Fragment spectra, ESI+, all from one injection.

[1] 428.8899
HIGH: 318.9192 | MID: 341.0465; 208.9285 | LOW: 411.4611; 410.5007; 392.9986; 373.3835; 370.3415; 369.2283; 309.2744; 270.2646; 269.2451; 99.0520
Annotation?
Ion formula C9H16Cl6O4P+; adduct and structure open. A better scan would help confirm this. Eluted at 86.3 min.

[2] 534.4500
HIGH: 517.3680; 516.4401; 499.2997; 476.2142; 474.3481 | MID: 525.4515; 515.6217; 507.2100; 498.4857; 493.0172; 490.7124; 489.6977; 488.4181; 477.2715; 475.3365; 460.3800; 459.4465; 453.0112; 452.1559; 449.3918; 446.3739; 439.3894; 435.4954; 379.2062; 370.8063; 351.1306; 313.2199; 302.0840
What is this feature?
Tentative composition C33H60NO4+. Eluted at 86.1 min.

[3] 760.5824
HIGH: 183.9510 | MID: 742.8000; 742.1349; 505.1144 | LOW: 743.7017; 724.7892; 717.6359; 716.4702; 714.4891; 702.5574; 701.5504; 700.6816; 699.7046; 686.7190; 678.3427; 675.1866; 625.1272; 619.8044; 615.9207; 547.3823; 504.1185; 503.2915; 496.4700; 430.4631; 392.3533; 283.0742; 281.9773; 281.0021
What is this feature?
Tentative composition C42H83NO8P+. A better scan would help confirm this. Some main peaks are unassigned, so the spectrum may be mixed. Eluted at 86.0 min.

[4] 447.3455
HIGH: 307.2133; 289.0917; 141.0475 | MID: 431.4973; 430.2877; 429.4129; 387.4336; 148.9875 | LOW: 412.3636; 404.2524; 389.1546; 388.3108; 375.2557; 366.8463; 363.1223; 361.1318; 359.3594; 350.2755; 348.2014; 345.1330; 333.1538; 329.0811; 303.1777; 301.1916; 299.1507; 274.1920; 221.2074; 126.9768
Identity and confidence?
Tentative composition C28H47O4+. A better scan would help confirm this. Some main peaks are unassigned, so the spectrum may be mixed. Eluted at 86.4 min.

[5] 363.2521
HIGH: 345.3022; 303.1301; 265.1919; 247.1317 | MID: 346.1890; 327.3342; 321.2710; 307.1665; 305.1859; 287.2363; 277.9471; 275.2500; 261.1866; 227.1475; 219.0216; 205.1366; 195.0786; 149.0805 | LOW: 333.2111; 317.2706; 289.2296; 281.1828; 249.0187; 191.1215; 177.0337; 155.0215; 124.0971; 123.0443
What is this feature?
Tentative composition C22H35O4+. Eluted at 85.9 min.

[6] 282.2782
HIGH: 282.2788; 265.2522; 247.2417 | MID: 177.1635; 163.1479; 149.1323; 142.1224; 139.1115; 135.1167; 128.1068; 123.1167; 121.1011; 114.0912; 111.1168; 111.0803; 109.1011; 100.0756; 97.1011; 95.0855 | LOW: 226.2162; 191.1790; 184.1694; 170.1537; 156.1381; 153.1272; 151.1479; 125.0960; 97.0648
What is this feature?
Tentatively the lipid FA 18:1 amide (C18H35NO, [M+H]+). Estimated probability 0.53. Eluted at 86.3 min.
Fragment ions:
95.0855 C7H11+
97.0648 C6H9O+
97.1011 C7H13+
100.0756 C5H10NO+
109.1011 C8H13+
111.0803 C7H11O+
111.1168 C8H15+
114.0912 C6H12NO+
121.1011 C9H13+
123.1167 C9H15+
125.0960 C8H13O+
128.1068 C7H14NO+
135.1167 C10H15+
139.1115 C9H15O+
142.1224 C8H16NO+
149.1323 C11H17+
151.1479 C11H19+
153.1272 C10H17O+
156.1381 C9H18NO+
170.1537 C10H20NO+
184.1694 C11H22NO+ (C7H14 lost)
226.2162 C14H28NO+ (C4H8 lost)
247.2417 C18H31+ (H2O + NH3 lost)
265.2522 C18H33O+ (NH3 lost)
282.2788 C18H36NO+ precursor

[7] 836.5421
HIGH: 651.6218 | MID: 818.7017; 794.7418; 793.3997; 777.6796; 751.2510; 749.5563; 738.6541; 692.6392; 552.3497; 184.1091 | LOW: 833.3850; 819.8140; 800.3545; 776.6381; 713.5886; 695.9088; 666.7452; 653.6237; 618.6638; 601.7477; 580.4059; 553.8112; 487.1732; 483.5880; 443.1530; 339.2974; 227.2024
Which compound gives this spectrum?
Tentative composition C46H79NO10P+. A better scan would help confirm this. Eluted at 85.8 min.

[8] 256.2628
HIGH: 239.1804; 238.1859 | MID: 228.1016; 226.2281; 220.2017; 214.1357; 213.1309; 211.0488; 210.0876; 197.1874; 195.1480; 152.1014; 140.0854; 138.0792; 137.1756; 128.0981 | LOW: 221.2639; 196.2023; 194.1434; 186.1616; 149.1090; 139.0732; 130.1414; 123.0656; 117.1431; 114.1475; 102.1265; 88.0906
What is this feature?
Tentative composition C16H34NO+. A better scan would help confirm this. Eluted at 85.8 min.

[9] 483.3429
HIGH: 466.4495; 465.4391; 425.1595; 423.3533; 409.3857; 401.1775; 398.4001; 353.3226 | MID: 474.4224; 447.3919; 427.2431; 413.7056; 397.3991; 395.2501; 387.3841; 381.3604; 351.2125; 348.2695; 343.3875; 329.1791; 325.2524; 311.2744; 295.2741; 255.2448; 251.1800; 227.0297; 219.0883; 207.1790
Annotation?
Tentative composition C29H48NaO4+. A better scan would help confirm this. Eluted at 86.0 min.

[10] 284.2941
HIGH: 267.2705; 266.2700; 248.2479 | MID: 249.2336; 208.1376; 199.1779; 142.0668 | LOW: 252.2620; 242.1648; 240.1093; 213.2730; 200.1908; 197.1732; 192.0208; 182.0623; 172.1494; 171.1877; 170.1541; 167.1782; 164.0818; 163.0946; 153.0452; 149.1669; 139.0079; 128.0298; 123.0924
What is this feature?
Tentative composition C18H38NO+. Eluted at 85.8 min.

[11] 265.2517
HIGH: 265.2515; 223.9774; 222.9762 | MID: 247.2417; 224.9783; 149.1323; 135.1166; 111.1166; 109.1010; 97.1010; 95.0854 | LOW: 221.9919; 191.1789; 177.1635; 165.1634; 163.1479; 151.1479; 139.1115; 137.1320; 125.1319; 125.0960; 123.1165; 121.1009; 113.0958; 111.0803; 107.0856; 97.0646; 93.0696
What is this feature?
Ion formula C18H33O+; adduct and structure open. Estimated probability 1.00. Eluted at 86.2 min.
Fragment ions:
93.0696 C7H9+
95.0854 C7H11+
97.0646 C6H9O+
97.1010 C7H13+
109.1010 C8H13+
111.0803 C7H11O+
111.1166 C8H15+
121.1009 C9H13+
123.1165 C9H15+
135.1166 C10H15+
137.1320 C10H17+
139.1115 C9H15O+
149.1323 C11H17+
151.1479 C11H19+
163.1479 C12H19+
165.1634 C12H21+
177.1635 C13H21+ (C5H12O lost)
191.1789 C14H23+ (C4H10O lost)
247.2417 C18H31+ (H2O lost)
265.2515 C18H33O+ precursor

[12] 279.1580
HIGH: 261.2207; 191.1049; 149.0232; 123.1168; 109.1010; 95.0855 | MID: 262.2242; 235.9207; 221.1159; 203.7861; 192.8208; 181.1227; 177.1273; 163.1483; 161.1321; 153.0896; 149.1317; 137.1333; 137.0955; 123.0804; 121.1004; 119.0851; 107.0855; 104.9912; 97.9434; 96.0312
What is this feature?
Likely formula C16H22O4 ([M+H]+, ion C16H23O4+). Estimated probability 0.99. Eluted at 86.1 min.
Fragment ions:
95.0855 C7H11+
107.0855 C8H11+
109.1010 C8H13+
119.0851 C9H11+
121.1004 C9H13+
123.0804 C8H11O+
123.1168 C9H15+
137.0955 C9H13O+
149.0232 C8H5O3+
149.1317 C11H17+
161.1321 C12H17+
163.1483 C12H19+
177.1273 C12H17O+
181.1227 C11H17O2+ (C5H6O2 lost)
221.1159 C13H17O3+ (C3H6O lost)
Ranked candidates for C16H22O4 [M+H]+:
Dibutyl phthalate, CCCCOC(=O)c1ccccc1C(=O)OCCCC, p=0.15
Diisobutyl phthalate, CC(C)COC(=O)c1ccccc1C(=O)OCC(C)C, p=0.04
not listed, p=0.81

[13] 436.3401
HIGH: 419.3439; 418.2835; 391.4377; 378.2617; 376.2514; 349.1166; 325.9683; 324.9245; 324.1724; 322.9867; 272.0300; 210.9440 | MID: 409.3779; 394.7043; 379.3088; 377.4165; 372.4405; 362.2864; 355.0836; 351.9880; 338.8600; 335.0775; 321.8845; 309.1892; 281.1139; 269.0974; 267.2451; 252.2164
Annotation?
Tentative composition C26H46NO4+. Some main peaks are unassigned, so the spectrum may be mixed. Eluted at 86.3 min.

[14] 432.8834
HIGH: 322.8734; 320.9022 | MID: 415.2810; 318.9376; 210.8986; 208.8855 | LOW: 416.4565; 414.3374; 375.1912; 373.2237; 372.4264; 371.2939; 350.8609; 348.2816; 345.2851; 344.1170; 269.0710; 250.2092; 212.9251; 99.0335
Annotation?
Reads as inorganic or metal-containing ion. A better scan would help confirm this. Estimated probability 0.78. Eluted at 86.2 min.

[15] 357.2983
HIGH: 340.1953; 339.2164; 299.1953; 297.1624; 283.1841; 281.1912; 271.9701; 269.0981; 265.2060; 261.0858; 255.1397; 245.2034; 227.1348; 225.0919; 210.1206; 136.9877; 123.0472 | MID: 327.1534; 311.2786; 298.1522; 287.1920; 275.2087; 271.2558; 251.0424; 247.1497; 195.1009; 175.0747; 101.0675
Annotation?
Tentative composition C21H41O4+. A better scan would help confirm this. Eluted at 86.3 min.

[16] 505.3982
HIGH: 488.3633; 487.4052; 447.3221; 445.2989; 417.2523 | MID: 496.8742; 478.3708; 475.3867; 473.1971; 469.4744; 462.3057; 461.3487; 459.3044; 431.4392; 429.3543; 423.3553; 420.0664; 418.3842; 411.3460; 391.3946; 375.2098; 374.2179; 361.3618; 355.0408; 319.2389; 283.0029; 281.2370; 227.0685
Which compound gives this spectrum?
Tentative composition C30H53N2O4+. A better scan would help confirm this. Eluted at 85.7 min.

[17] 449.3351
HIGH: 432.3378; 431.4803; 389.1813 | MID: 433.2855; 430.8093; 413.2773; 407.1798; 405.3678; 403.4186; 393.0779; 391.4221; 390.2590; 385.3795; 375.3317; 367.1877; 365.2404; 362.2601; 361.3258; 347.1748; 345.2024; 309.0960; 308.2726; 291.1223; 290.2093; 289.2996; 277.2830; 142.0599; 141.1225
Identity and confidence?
Tentative composition C26H45N2O4+. A better scan would help confirm this. Eluted at 85.7 min.

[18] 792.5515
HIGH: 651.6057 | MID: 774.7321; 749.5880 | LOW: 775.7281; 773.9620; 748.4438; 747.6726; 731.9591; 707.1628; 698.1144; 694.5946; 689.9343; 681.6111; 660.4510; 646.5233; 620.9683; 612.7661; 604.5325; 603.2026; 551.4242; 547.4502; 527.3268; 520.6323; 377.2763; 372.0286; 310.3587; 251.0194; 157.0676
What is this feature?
Ion formula C45H79NO8P+; adduct and structure open. A better scan would help confirm this. Some main peaks are unassigned, so the spectrum may be mixed. Eluted at 86.4 min.

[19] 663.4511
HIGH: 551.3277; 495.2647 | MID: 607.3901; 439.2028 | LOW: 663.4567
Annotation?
[M+H]+ of C42H63O4P, probably Tris(2,4-di-tert-butylphenyl)phosphate, CC(C)(C)c1ccc(OP(=O)(Oc2ccc(C(C)(C)C)cc2C(C)(C)C)Oc2ccc(C(C)(C)C)cc2C(C)(C)C)c(C(C)(C)C)c1. Estimated probability 0.80. Eluted at 86.2 min.
Fragment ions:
439.2028 C26H32O4P+
495.2647 C30H40O4P+
551.3277 C34H48O4P+
607.3901 C38H56O4P+ (C4H8 lost)
663.4567 C42H64O4P+ precursor
Ranked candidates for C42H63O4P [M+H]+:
Tris(2,4-di-tert-butylphenyl)phosphate, CC(C)(C)c1ccc(OP(=O)(Oc2ccc(C(C)(C)C)cc2C(C)(C)C)Oc2ccc(C(C)(C)C)cc2C(C)(C)C)c(C(C)(C)C)c1, p=0.80
tris(3,5-ditert-butylphenyl) phosphate, CC(C)(C)c1cc(OP(=O)(Oc2cc(C(C)(C)C)cc(C(C)(C)C)c2)Oc2cc(C(C)(C)C)cc(C(C)(C)C)c2)cc(C(C)(C)C)c1, p=0.04
not listed, p=0.16

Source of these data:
Source: Mus musculus
MS platform: LTQ Orbitrap Velos
This injection: strain: C57BL/6J; time: 6 days; material: brain cortex; extract: MPLEx chloroform/methanol, lipid phase; method: LC-MS/MS lipidomics, positive mode, C18 150 mm; treatment: mock (PBS)
Title: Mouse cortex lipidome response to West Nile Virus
